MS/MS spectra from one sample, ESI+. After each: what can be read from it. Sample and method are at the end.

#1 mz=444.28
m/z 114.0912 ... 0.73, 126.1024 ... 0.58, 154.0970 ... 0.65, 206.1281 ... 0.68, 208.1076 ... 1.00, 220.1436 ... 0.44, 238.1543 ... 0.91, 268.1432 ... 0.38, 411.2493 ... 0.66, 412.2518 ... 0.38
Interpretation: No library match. Formula: undetermined. Low-mass fragments fit 154.0970 C7H12N3O+. RT = 2.8 min

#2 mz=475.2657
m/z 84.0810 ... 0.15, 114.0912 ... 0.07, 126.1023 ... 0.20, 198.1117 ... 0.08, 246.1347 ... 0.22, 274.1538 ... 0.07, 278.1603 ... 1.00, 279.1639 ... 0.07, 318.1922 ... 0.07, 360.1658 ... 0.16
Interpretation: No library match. Formula: undetermined. Low-mass fragments fit 84.0810 C5H10N+. Often a marker: 84.0810 (lysine or pipecolate immonium); isomers are possible. RT = 2.8 min

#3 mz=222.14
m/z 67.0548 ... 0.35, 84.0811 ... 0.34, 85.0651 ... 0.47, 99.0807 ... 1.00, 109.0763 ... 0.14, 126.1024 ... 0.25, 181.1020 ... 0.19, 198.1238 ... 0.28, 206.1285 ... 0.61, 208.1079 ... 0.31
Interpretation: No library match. Formula: undetermined. RT = 2.8 min

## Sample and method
Source: Euphorbiaceae
Acquired on: Q-Exactive Plus
Preparation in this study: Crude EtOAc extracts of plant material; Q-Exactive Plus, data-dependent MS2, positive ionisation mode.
Method: Q-Exactive Plus, ddMS2, positive mode
Extract: ethyl acetate
Setting: New Caledonia
Material: plant crude extract
Study: New Caledonian Euphorbiaceae part1
Tags: euphorbiaceae, new-caledonia
